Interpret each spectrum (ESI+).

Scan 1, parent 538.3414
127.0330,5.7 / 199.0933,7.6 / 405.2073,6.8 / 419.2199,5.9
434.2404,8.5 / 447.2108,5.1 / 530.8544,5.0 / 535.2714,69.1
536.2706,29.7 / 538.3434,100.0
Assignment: Reads as siloxane background ion. A better scan would help confirm this. It comes off at 10.2 min.

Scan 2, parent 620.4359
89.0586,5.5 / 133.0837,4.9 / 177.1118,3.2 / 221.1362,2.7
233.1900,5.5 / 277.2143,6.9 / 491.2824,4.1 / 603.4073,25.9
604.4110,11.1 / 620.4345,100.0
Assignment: [M+NH4]+ of C32H58O10; best candidate, uncertain: Igepal CA, CC(C)(C)CC(C)(C)c1ccc(OCCOCCOCCOCCOCCOCCOCCOCCOCCO)cc1. Likely class: Benzene and substituted derivatives. It comes off at 10.2 min.
Structure candidates for C32H58O10 [M+NH4]+, most likely first: Igepal CA, CC(C)(C)CC(C)(C)c1ccc(OCCOCCOCCOCCOCCOCCOCCOCCOCCO)cc1 (0.59) | CCCCCCCCc1ccc(OCCOCCOCCOCCOCCOCCOCCOCCOCCO)cc1 (0.13) | other (0.28)
Fragment ions: 620.4345 C32H62NO10+ precursor | 603.4073 C32H59O10+ loss of NH3 | 491.2824 C24H43O10+ loss of C8H19N | 277.2143 C18H29O2+ | 233.1900 C16H25O+ | 221.1362 C10H21O5+ | 177.1118 C8H17O4+ | 89.0586 C4H9O2+

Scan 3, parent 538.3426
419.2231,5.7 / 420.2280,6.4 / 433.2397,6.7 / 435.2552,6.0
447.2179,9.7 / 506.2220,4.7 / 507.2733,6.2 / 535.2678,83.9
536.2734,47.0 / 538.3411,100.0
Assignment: Reads as siloxane background ion. A better scan would help confirm this. It comes off at 10.2 min.

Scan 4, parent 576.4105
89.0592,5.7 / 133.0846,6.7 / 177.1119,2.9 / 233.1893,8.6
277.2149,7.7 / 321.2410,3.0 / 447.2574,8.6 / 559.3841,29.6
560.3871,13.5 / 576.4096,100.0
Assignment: Likely Anapoe-X-114, CC(C)(C)CC(C)(C)c1ccc(OCCOCCOCCOCCOCCOCCOCCOCCO)cc1 (C30H54O9, [M+NH4]+). Likely class: Benzene and substituted derivatives. It comes off at 10.3 min.
Structure candidates for C30H54O9 [M+NH4]+, most likely first: Anapoe-X-114, CC(C)(C)CC(C)(C)c1ccc(OCCOCCOCCOCCOCCOCCOCCOCCO)cc1 (0.74) | CCCCCCCCc1ccc(OCCOCCOCCOCCOCCOCCOCCOCCO)cc1 (0.04) | other (0.22)
Fragment ions: 576.4096 C30H58NO9+ precursor | 559.3841 C30H55O9+ loss of NH3 | 447.2574 C22H39O9+ from *c1ccc(OCCOCCOCCOCCOCCOCCOCCOCCO)cc1 | 277.2149 C18H29O2+ from *CCOCCOc1ccc(C(C)(C)CC(C)(C)C)cc1 | 233.1893 C16H25O+ from *CCOc1ccc(C(C)(C)CC(C)(C)C)cc1 | 177.1119 C8H17O4+ from *CCOCCOCCOCCO | 133.0846 C6H13O3+ from *CCOCCOCCO | 89.0592 C4H9O2+ from *CCOCCO

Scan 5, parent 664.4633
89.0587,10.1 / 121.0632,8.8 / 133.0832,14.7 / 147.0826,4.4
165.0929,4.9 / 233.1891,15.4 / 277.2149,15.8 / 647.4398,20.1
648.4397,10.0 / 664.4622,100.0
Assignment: [M+NH4]+ of C34H62O11; best candidate, uncertain: Oxtoxynol-10, CC(C)(C)CC(C)(C)c1ccc(OCCOCCOCCOCCOCCOCCOCCOCCOCCOCCO)cc1. Likely class: Benzene and substituted derivatives. It comes off at 10.3 min.
Structure candidates for C34H62O11 [M+NH4]+, most likely first: Oxtoxynol-10, CC(C)(C)CC(C)(C)c1ccc(OCCOCCOCCOCCOCCOCCOCCOCCOCCOCCO)cc1 (0.59) | CCCCCCCCc1ccc(OCCOCCOCCOCCOCCOCCOCCOCCOCCOCCO)cc1 (0.10) | CCCCCC(C)(C)c1ccc(OCCOCCOCCOCCOCCOCCOCCOCCOCCOCCO)cc1 (0.04) | other (0.27)
Fragment ions: 647.4398 C34H63O11+ loss of NH3 | 277.2149 C18H29O2+ | 233.1891 C16H25O+ | 121.0632 C8H9O+ | 89.0587 C4H9O2+

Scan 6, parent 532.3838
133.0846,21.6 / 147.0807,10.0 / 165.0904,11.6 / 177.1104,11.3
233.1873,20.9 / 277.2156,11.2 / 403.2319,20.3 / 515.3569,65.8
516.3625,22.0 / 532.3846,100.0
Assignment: Likely CC(C)(C)CC(C)(C)c1ccc(OCCOCCOCCOCCOCCOCCOCCO)cc1 (C28H50O8, [M+NH4]+). Likely class: Benzene and substituted derivatives. It comes off at 10.3 min.
Structure candidates for C28H50O8 [M+NH4]+, most likely first: CC(C)(C)CC(C)(C)c1ccc(OCCOCCOCCOCCOCCOCCOCCO)cc1 (0.75) | CCCCCC(C)(C)c1ccc(OCCOCCOCCOCCOCCOCCOCCO)cc1 (0.04) | other (0.21)
Fragment ions: 532.3846 C28H54NO8+ precursor | 515.3569 C28H51O8+ loss of NH3 | 403.2319 C20H35O8+ from *c1ccc(OCCOCCOCCOCCOCCOCCOCCO)cc1 | 277.2156 C18H29O2+ from *CCOCCOc1ccc(C(C)(C)CC(C)(C)C)cc1 | 233.1873 C16H25O+ from *CCOc1ccc(C(C)(C)CC(C)(C)C)cc1 | 165.0904 C10H13O2+ | 147.0807 C10H11O+

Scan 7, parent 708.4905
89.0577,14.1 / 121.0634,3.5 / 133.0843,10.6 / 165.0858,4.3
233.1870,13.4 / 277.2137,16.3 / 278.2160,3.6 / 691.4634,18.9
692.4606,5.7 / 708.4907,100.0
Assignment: Tentative composition C36H70NO12+. It comes off at 10.3 min.
Structure candidates for C36H66O12 [M+NH4]+, most likely first: Octoxynol-11, CC(C)(C)CC(C)(C)c1ccc(OCCOCCOCCOCCOCCOCCOCCOCCOCCOCCOCCO)cc1 (0.08) | CCCCCCCCc1ccc(OCCOCCOCCOCCOCCOCCOCCOCCOCCOCCOCCO)cc1 (0.07) | other (0.85)
Fragment ions: 708.4907 C36H70NO12+ precursor | 692.4606 C35H66NO12+ loss of CH4 | 691.4634 C36H67O12+ loss of NH3 | 277.2137 C18H29O2+ | 233.1870 C16H25O+ | 133.0843 C6H13O3+ | 121.0634 C8H9O+

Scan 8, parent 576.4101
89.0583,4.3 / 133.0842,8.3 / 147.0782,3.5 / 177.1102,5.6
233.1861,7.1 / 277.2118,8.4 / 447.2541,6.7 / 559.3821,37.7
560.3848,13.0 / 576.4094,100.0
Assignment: Likely Anapoe-X-114, CC(C)(C)CC(C)(C)c1ccc(OCCOCCOCCOCCOCCOCCOCCOCCO)cc1 (C30H54O9, [M+NH4]+). Likely class: Benzene and substituted derivatives. It comes off at 10.3 min.
Structure candidates for C30H54O9 [M+NH4]+, most likely first: Anapoe-X-114, CC(C)(C)CC(C)(C)c1ccc(OCCOCCOCCOCCOCCOCCOCCOCCO)cc1 (0.74) | CCCCCCCCc1ccc(OCCOCCOCCOCCOCCOCCOCCOCCO)cc1 (0.04) | other (0.22)
Fragment ions: 576.4094 C30H58NO9+ precursor | 559.3821 C30H55O9+ loss of NH3 | 447.2541 C22H39O9+ from *c1ccc(OCCOCCOCCOCCOCCOCCOCCOCCO)cc1 | 177.1102 C8H17O4+ from *CCOCCOCCOCCO | 133.0842 C6H13O3+ from *CCOCCOCCO | 89.0583 C4H9O2+ from *CCOCCO

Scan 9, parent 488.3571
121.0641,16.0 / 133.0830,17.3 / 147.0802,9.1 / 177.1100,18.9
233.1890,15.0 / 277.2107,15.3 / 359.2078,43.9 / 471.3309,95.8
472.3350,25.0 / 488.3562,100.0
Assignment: Likely CC(C)(C)CC(C)(C)c1ccc(OCCOCCOCCOCCOCCOCCO)cc1 (C26H46O7, [M+NH4]+). Likely class: Benzene and substituted derivatives. It comes off at 10.3 min.
Structure candidates for C26H46O7 [M+NH4]+, most likely first: CC(C)(C)CC(C)(C)c1ccc(OCCOCCOCCOCCOCCOCCO)cc1 (0.75) | other (0.25)
Fragment ions: 488.3562 C26H50NO7+ precursor | 471.3309 C26H47O7+ loss of NH3 | 359.2078 C18H31O7+ from *c1ccc(OCCOCCOCCOCCOCCOCCO)cc1 | 233.1890 C16H25O+ from *CCOc1ccc(C(C)(C)CC(C)(C)C)cc1 | 147.0802 C10H11O+ | 121.0641 C8H9O+

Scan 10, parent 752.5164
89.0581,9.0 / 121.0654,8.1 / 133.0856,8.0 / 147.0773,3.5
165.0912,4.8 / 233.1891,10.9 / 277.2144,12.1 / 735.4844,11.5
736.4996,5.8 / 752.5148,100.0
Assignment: Tentative composition C38H74NO13+. It comes off at 10.3 min.
Fragment ions: 752.5148 C38H74NO13+ precursor | 735.4844 C38H71O13+ loss of NH3 | 277.2144 C18H29O2+ | 233.1891 C16H25O+ | 165.0912 C10H13O2+ | 133.0856 C6H13O3+ | 121.0654 C8H9O+ | 89.0581 C4H9O2+

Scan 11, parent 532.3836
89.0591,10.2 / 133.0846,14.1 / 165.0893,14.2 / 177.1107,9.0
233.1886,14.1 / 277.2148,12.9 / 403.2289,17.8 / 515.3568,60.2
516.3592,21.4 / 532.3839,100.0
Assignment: Likely CC(C)(C)CC(C)(C)c1ccc(OCCOCCOCCOCCOCCOCCOCCO)cc1 (C28H50O8, [M+NH4]+). Likely class: Benzene and substituted derivatives. It comes off at 10.3 min.
Structure candidates for C28H50O8 [M+NH4]+, most likely first: CC(C)(C)CC(C)(C)c1ccc(OCCOCCOCCOCCOCCOCCOCCO)cc1 (0.75) | CCCCCC(C)(C)c1ccc(OCCOCCOCCOCCOCCOCCOCCO)cc1 (0.04) | other (0.21)
Fragment ions: 532.3839 C28H54NO8+ precursor | 515.3568 C28H51O8+ loss of NH3 | 403.2289 C20H35O8+ from *c1ccc(OCCOCCOCCOCCOCCOCCOCCO)cc1 | 277.2148 C18H29O2+ from *CCOCCOc1ccc(C(C)(C)CC(C)(C)C)cc1 | 233.1886 C16H25O+ from *CCOc1ccc(C(C)(C)CC(C)(C)C)cc1 | 165.0893 C10H13O2+

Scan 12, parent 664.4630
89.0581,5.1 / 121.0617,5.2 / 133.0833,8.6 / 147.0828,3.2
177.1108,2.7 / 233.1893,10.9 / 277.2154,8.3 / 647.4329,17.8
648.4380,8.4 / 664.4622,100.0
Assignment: [M+NH4]+ of C34H62O11; best candidate, uncertain: Oxtoxynol-10, CC(C)(C)CC(C)(C)c1ccc(OCCOCCOCCOCCOCCOCCOCCOCCOCCOCCO)cc1. Likely class: Benzene and substituted derivatives. It comes off at 10.3 min.
Structure candidates for C34H62O11 [M+NH4]+, most likely first: Oxtoxynol-10, CC(C)(C)CC(C)(C)c1ccc(OCCOCCOCCOCCOCCOCCOCCOCCOCCOCCO)cc1 (0.58) | CCCCCCCCc1ccc(OCCOCCOCCOCCOCCOCCOCCOCCOCCOCCO)cc1 (0.10) | CCCCCC(C)(C)c1ccc(OCCOCCOCCOCCOCCOCCOCCOCCOCCOCCO)cc1 (0.04) | other (0.28)
Fragment ions: 664.4622 C34H66NO11+ precursor | 647.4329 C34H63O11+ loss of NH3 | 277.2154 C18H29O2+ | 233.1893 C16H25O+ | 177.1108 C8H17O4+ | 89.0581 C4H9O2+

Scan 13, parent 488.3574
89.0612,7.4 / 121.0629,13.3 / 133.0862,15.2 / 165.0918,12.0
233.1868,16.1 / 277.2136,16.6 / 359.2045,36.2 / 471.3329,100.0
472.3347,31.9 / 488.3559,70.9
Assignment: Likely CC(C)(C)CC(C)(C)c1ccc(OCCOCCOCCOCCOCCOCCO)cc1 (C26H46O7, [M+NH4]+). Likely class: Benzene and substituted derivatives. It comes off at 10.3 min.
Structure candidates for C26H46O7 [M+NH4]+, most likely first: CC(C)(C)CC(C)(C)c1ccc(OCCOCCOCCOCCOCCOCCO)cc1 (0.75) | other (0.25)
Fragment ions: 488.3559 C26H50NO7+ precursor | 471.3329 C26H47O7+ loss of NH3 | 359.2045 C18H31O7+ from *c1ccc(OCCOCCOCCOCCOCCOCCO)cc1 | 165.0918 C10H13O2+ | 121.0629 C8H9O+

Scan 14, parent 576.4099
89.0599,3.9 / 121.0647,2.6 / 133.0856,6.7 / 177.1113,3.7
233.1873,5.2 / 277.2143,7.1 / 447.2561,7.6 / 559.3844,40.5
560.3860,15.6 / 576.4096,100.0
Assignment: Likely Anapoe-X-114, CC(C)(C)CC(C)(C)c1ccc(OCCOCCOCCOCCOCCOCCOCCOCCO)cc1 (C30H54O9, [M+NH4]+). Likely class: Benzene and substituted derivatives. It comes off at 10.3 min.
Structure candidates for C30H54O9 [M+NH4]+, most likely first: Anapoe-X-114, CC(C)(C)CC(C)(C)c1ccc(OCCOCCOCCOCCOCCOCCOCCOCCO)cc1 (0.74) | CCCCCCCCc1ccc(OCCOCCOCCOCCOCCOCCOCCOCCO)cc1 (0.04) | other (0.22)
Fragment ions: 576.4096 C30H58NO9+ precursor | 559.3844 C30H55O9+ loss of NH3 | 447.2561 C22H39O9+ from *c1ccc(OCCOCCOCCOCCOCCOCCOCCOCCO)cc1 | 277.2143 C18H29O2+ from *CCOCCOc1ccc(C(C)(C)CC(C)(C)C)cc1 | 233.1873 C16H25O+ from *CCOc1ccc(C(C)(C)CC(C)(C)C)cc1 | 177.1113 C8H17O4+ from *CCOCCOCCOCCO | 133.0856 C6H13O3+ from *CCOCCOCCO | 121.0647 C8H9O+ | 89.0599 C4H9O2+ from *CCOCCO

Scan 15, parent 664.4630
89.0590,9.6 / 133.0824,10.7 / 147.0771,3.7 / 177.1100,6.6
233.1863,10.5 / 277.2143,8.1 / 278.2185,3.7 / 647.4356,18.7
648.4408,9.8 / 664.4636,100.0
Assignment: [M+NH4]+ of C34H62O11; best candidate, uncertain: Oxtoxynol-10, CC(C)(C)CC(C)(C)c1ccc(OCCOCCOCCOCCOCCOCCOCCOCCOCCOCCO)cc1. Likely class: Benzene and substituted derivatives. It comes off at 10.3 min.
Structure candidates for C34H62O11 [M+NH4]+, most likely first: Oxtoxynol-10, CC(C)(C)CC(C)(C)c1ccc(OCCOCCOCCOCCOCCOCCOCCOCCOCCOCCO)cc1 (0.58) | CCCCCCCCc1ccc(OCCOCCOCCOCCOCCOCCOCCOCCOCCOCCO)cc1 (0.10) | CCCCCC(C)(C)c1ccc(OCCOCCOCCOCCOCCOCCOCCOCCOCCOCCO)cc1 (0.04) | other (0.28)
Fragment ions: 664.4636 C34H66NO11+ precursor | 647.4356 C34H63O11+ loss of NH3 | 277.2143 C18H29O2+ | 177.1100 C8H17O4+ | 89.0590 C4H9O2+

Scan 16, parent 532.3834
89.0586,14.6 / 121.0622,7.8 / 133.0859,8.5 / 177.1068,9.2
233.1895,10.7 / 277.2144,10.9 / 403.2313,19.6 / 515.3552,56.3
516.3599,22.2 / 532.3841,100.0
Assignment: Likely CC(C)(C)CC(C)(C)c1ccc(OCCOCCOCCOCCOCCOCCOCCO)cc1 (C28H50O8, [M+NH4]+). Likely class: Benzene and substituted derivatives. It comes off at 10.3 min.
Structure candidates for C28H50O8 [M+NH4]+, most likely first: CC(C)(C)CC(C)(C)c1ccc(OCCOCCOCCOCCOCCOCCOCCO)cc1 (0.75) | CCCCCC(C)(C)c1ccc(OCCOCCOCCOCCOCCOCCOCCO)cc1 (0.04) | other (0.21)
Fragment ions: 532.3841 C28H54NO8+ precursor | 515.3552 C28H51O8+ loss of NH3 | 403.2313 C20H35O8+ from *c1ccc(OCCOCCOCCOCCOCCOCCOCCO)cc1 | 277.2144 C18H29O2+ from *CCOCCOc1ccc(C(C)(C)CC(C)(C)C)cc1 | 233.1895 C16H25O+ from *CCOc1ccc(C(C)(C)CC(C)(C)C)cc1

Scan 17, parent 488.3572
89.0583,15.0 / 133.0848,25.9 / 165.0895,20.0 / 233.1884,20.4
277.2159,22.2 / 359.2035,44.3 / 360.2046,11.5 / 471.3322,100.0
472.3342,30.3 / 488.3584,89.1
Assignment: Likely CC(C)(C)CC(C)(C)c1ccc(OCCOCCOCCOCCOCCOCCO)cc1 (C26H46O7, [M+NH4]+). Likely class: Benzene and substituted derivatives. It comes off at 10.3 min.
Structure candidates for C26H46O7 [M+NH4]+, most likely first: CC(C)(C)CC(C)(C)c1ccc(OCCOCCOCCOCCOCCOCCO)cc1 (0.74) | other (0.26)
Fragment ions: 488.3584 C26H50NO7+ precursor | 471.3322 C26H47O7+ loss of NH3 | 359.2035 C18H31O7+ from *c1ccc(OCCOCCOCCOCCOCCOCCO)cc1 | 233.1884 C16H25O+ from *CCOc1ccc(C(C)(C)CC(C)(C)C)cc1 | 165.0895 C10H13O2+

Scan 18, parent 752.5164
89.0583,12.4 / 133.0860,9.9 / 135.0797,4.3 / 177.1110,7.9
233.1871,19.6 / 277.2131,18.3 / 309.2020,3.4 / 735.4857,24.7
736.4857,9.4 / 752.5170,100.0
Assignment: Tentative composition C38H74NO13+. It comes off at 10.3 min.
Structure candidates for C38H70O13 [M+NH4]+, most likely first: CCCCCCCCc1ccc(OCCOCCOCCOCCOCCOCCOCCOCCOCCOCCOCCOCCO)cc1 (0.14) | CC(C)(C)CC(C)(C)c1ccc(OCCOCCOCCOCCOCCOCCOCCOCCOCCOCCOCCOCCO)cc1 (0.09) | other (0.77)
Fragment ions: 752.5170 C38H74NO13+ precursor | 736.4857 C37H70NO13+ loss of CH4 | 735.4857 C38H71O13+ loss of NH3 | 309.2020 C18H29O4+ | 277.2131 C18H29O2+ | 233.1871 C16H25O+ | 177.1110 C8H17O4+ | 135.0797 C9H11O+ | 133.0860 C6H13O3+ | 89.0583 C4H9O2+

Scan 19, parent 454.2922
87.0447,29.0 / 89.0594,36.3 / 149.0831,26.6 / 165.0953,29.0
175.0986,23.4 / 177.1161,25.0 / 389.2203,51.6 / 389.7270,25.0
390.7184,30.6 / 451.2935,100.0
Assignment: Low-mass fragments fit 89.0594 C4H9O2+, 87.0447 C4H7O2+. Commonly read as 89.0594 (polyethylene glycol unit), though other structures fit. It comes off at 10.4 min.

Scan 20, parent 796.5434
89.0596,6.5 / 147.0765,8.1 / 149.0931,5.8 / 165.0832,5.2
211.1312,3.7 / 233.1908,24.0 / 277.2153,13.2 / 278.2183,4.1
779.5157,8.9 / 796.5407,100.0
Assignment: Tentative composition C40H78NO14+. A better scan would help confirm this. It comes off at 10.4 min.
Structure candidates for C40H74O14 [M+NH4]+, most likely first: Triton X-100.13, CC(C)(C)CC(C)(C)c1ccc(OCCOCCOCCOCCOCCOCCOCCOCCOCCOCCOCCOCCOCCO)cc1 (0.11) | CCCCCCCCc1ccc(OCCOCCOCCOCCOCCOCCOCCOCCOCCOCCOCCOCCOCCO)cc1 (0.08) | other (0.81)
Fragment ions: 796.5407 C40H78NO14+ precursor | 779.5157 C40H75O14+ loss of NH3 | 277.2153 C18H29O2+ | 233.1908 C16H25O+ | 211.1312 C12H19O3+ | 89.0596 C4H9O2+

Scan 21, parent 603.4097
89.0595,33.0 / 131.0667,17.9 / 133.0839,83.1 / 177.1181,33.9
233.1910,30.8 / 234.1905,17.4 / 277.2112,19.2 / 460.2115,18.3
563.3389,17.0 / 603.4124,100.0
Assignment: Tentative composition C32H59O10+. A better scan would help confirm this. Much of the strong signal is not assigned to this ion. It comes off at 10.4 min.

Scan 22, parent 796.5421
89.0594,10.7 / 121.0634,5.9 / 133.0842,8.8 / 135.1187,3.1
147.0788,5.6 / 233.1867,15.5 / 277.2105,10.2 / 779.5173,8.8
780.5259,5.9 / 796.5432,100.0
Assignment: Tentative composition C40H78NO14+. A better scan would help confirm this. It comes off at 10.4 min.
Structure candidates for C40H74O14 [M+NH4]+, most likely first: Triton X-100.13, CC(C)(C)CC(C)(C)c1ccc(OCCOCCOCCOCCOCCOCCOCCOCCOCCOCCOCCOCCOCCO)cc1 (0.11) | CCCCCCCCc1ccc(OCCOCCOCCOCCOCCOCCOCCOCCOCCOCCOCCOCCOCCO)cc1 (0.08) | other (0.81)
Fragment ions: 796.5432 C40H78NO14+ precursor | 779.5173 C40H75O14+ loss of NH3 | 147.0788 C10H11O+ | 133.0842 C6H13O3+ | 121.0634 C8H9O+ | 89.0594 C4H9O2+

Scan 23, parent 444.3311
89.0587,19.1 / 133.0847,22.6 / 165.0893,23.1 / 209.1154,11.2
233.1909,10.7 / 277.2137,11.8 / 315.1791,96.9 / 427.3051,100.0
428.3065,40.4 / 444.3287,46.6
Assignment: Likely CC(C)(C)CC(C)(C)c1ccc(OCCOCCOCCOCCOCCO)cc1 (C24H42O6, [M+NH4]+). Likely class: Benzene and substituted derivatives. It comes off at 10.4 min.
Structure candidates for C24H42O6 [M+NH4]+, most likely first: CC(C)(C)CC(C)(C)c1ccc(OCCOCCOCCOCCOCCO)cc1 (0.73) | CCCCCC(C)(C)c1ccc(OCCOCCOCCOCCOCCO)cc1 (0.05) | other (0.22)
Fragment ions: 444.3287 C24H46NO6+ precursor | 427.3051 C24H43O6+ loss of NH3 | 315.1791 C16H27O6+ from *c1ccc(OCCOCCOCCOCCOCCO)cc1 | 233.1909 C16H25O+ from *CCOc1ccc(C(C)(C)CC(C)(C)C)cc1 | 209.1154 C12H17O3+ | 165.0893 C10H13O2+

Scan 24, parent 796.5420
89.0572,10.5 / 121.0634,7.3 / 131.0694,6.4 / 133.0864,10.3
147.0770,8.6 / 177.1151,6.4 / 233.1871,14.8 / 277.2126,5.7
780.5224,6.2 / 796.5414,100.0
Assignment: Tentative composition C40H78NO14+. A better scan would help confirm this. It comes off at 10.4 min.
Structure candidates for C40H74O14 [M+NH4]+, most likely first: Triton X-100.13, CC(C)(C)CC(C)(C)c1ccc(OCCOCCOCCOCCOCCOCCOCCOCCOCCOCCOCCOCCOCCO)cc1 (0.11) | CCCCCCCCc1ccc(OCCOCCOCCOCCOCCOCCOCCOCCOCCOCCOCCOCCOCCO)cc1 (0.08) | other (0.81)
Fragment ions: 796.5414 C40H78NO14+ precursor | 277.2126 C18H29O2+ | 233.1871 C16H25O+ | 133.0864 C6H13O3+ | 131.0694 C6H11O3+ | 121.0634 C8H9O+

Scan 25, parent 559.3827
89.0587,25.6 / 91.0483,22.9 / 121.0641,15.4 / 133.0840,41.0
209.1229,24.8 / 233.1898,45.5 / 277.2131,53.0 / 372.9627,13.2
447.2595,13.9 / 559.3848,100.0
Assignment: Tentative composition C30H55O9+. A better scan would help confirm this. It comes off at 10.4 min.
Structure candidates for C30H54O9 [M+H]+, most likely first: CCCCCCCCc1ccc(OCCOCCOCCOCCOCCOCCOCCOCCO)cc1 (0.15) | Anapoe-X-114, CC(C)(C)CC(C)(C)c1ccc(OCCOCCOCCOCCOCCOCCOCCOCCO)cc1 (0.12) | CCCCCCCCc1ccccc1OCCOCCOCCOCCOCCOCCOCCOCCO (0.04) | CCCCCCCCCCc1ccc(OC(O)COCCOCCOCCOCCOCCOCCO)cc1 (0.03) | CC(C)CCCCCOCCOCCOCCOCCOCCOCCOCCOCCOc1ccccc1 (0.03) | other (0.63)
Fragment ions: 559.3848 C30H55O9+ precursor | 447.2595 C22H39O9+ loss of C8H16 | 277.2131 C18H29O2+ | 233.1898 C16H25O+ | 133.0840 C6H13O3+ | 121.0641 C8H9O+ | 89.0587 C4H9O2+

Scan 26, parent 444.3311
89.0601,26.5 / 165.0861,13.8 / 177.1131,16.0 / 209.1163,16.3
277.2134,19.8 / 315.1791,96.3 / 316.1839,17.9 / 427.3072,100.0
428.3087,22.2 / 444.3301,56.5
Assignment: Likely CC(C)(C)CC(C)(C)c1ccc(OCCOCCOCCOCCOCCO)cc1 (C24H42O6, [M+NH4]+). Likely class: Benzene and substituted derivatives. It comes off at 10.4 min.
Structure candidates for C24H42O6 [M+NH4]+, most likely first: CC(C)(C)CC(C)(C)c1ccc(OCCOCCOCCOCCOCCO)cc1 (0.73) | CCCCCC(C)(C)c1ccc(OCCOCCOCCOCCOCCO)cc1 (0.05) | other (0.22)
Fragment ions: 444.3301 C24H46NO6+ precursor | 427.3072 C24H43O6+ loss of NH3 | 315.1791 C16H27O6+ from *c1ccc(OCCOCCOCCOCCOCCO)cc1 | 209.1163 C12H17O3+

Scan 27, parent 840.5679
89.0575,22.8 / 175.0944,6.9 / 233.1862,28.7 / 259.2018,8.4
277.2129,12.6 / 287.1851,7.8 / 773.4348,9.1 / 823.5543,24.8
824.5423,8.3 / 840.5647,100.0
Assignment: The ion is C42H82NO15+. A better scan would help confirm this. It comes off at 10.4 min.

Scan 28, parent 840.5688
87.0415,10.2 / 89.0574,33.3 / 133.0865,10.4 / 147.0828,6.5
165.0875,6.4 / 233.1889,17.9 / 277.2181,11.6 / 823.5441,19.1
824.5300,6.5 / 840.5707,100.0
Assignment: The ion is C42H82NO15+. A better scan would help confirm this. It comes off at 10.5 min.

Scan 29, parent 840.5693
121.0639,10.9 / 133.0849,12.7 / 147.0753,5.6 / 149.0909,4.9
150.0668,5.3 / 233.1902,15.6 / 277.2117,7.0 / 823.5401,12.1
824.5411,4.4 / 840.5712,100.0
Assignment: Tentative composition C42H82NO15+. A better scan would help confirm this. It comes off at 10.5 min.
Structure candidates for C42H78O15 [M+NH4]+, most likely first: Triton X-100.14, CC(C)(C)CC(C)(C)c1ccc(OCCOCCOCCOCCOCCOCCOCCOCCOCCOCCOCCOCCOCCOCCO)cc1 (0.10) | CCCCCCCCc1ccc(OCCOCCOCCOCCOCCOCCOCCOCCOCCOCCOCCOCCOCCOCCO)cc1 (0.06) | other (0.84)
Fragment ions: 840.5712 C42H82NO15+ precursor | 823.5401 C42H79O15+ loss of NH3 | 233.1902 C16H25O+ | 133.0849 C6H13O3+ | 121.0639 C8H9O+

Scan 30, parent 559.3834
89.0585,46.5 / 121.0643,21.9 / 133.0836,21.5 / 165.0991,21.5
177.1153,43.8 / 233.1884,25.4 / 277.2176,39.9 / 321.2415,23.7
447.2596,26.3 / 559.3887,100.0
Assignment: Low-mass fragments fit 89.0585 C4H9O2+. Commonly read as 89.0585 (polyethylene glycol unit), though other structures fit. It comes off at 10.5 min.

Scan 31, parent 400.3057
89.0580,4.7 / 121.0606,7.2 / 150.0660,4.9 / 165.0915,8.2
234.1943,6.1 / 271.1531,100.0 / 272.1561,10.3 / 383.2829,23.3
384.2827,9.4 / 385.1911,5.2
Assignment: Tentative composition C22H42NO5+. It comes off at 10.6 min.
Fragment ions: 271.1531 C14H23O5+ loss of C8H19N | 165.0915 C10H13O2+

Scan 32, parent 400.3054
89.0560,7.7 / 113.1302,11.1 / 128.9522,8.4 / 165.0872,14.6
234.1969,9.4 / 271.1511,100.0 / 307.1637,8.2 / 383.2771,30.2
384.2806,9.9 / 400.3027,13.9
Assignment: Tentative composition C22H42NO5+. It comes off at 10.6 min.
Fragment ions: 400.3027 C22H42NO5+ precursor | 383.2771 C22H39O5+ loss of NH3 | 271.1511 C14H23O5+ loss of C8H19N

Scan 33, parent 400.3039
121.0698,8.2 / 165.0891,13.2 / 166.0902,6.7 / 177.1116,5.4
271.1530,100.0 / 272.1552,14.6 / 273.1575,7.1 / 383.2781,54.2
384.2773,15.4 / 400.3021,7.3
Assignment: [M+NH4]+ of C22H38O5; best candidate, uncertain: Triton X-45(n=4), CC(C)(C)CC(C)(C)c1ccc(OCCOCCOCCOCCO)cc1. Likely class: Benzene and substituted derivatives. A better scan would help confirm this. It comes off at 10.6 min.
Structure candidates for C22H38O5 [M+NH4]+, most likely first: Triton X-45(n=4), CC(C)(C)CC(C)(C)c1ccc(OCCOCCOCCOCCO)cc1 (0.65) | other (0.35)
Fragment ions: 400.3021 C22H42NO5+ precursor | 383.2781 C22H39O5+ loss of NH3 | 271.1530 C14H23O5+ loss of C8H19N | 165.0891 C10H13O2+

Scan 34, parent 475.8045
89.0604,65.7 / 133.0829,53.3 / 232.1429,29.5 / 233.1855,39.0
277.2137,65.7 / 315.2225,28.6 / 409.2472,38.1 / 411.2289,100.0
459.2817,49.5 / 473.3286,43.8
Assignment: Low-mass fragments fit 89.0604 C4H9O2+. Commonly read as 89.0604 (polyethylene glycol unit), though other structures fit. It comes off at 10.6 min.

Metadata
Organism: Citrus sinensis
Mass spectrometer: maXis 4G
Sample metadata: material: leaf; extract: ethanol (100%)
Study: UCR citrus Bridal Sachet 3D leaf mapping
